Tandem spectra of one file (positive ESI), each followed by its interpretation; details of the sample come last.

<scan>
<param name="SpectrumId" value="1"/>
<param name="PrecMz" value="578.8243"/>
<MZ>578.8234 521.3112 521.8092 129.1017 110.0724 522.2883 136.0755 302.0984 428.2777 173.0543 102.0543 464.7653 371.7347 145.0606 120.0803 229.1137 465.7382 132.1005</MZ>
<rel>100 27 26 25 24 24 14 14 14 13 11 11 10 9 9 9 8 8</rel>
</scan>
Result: By mass alone: 173.0543 C6H9N2O4+, 102.0543 C4H8NO2+. No confident formula. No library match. Eluted at 212 s.

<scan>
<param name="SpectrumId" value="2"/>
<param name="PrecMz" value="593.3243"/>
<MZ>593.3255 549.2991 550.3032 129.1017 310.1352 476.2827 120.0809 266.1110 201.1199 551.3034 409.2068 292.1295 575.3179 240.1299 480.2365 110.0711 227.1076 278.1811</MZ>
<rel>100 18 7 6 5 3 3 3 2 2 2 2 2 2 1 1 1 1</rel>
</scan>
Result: No confident formula. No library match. Eluted at 214 s.

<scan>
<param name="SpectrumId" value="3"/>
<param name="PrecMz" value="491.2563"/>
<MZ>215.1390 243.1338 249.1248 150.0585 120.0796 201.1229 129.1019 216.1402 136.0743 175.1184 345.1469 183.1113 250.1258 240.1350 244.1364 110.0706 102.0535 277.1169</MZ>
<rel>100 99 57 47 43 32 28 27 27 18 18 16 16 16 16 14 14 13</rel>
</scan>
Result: By mass alone: 110.0706 C5H8N3+. No confident formula. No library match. Eluted at 215 s.

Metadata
Source: Mus musculus
Instrument: maXis
Study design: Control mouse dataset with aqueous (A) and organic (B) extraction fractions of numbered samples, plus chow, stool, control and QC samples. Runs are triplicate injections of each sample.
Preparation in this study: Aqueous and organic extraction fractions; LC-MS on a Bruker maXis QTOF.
Run details: extract: aqueous
Project: Mouse dataset
Keywords: Mouse
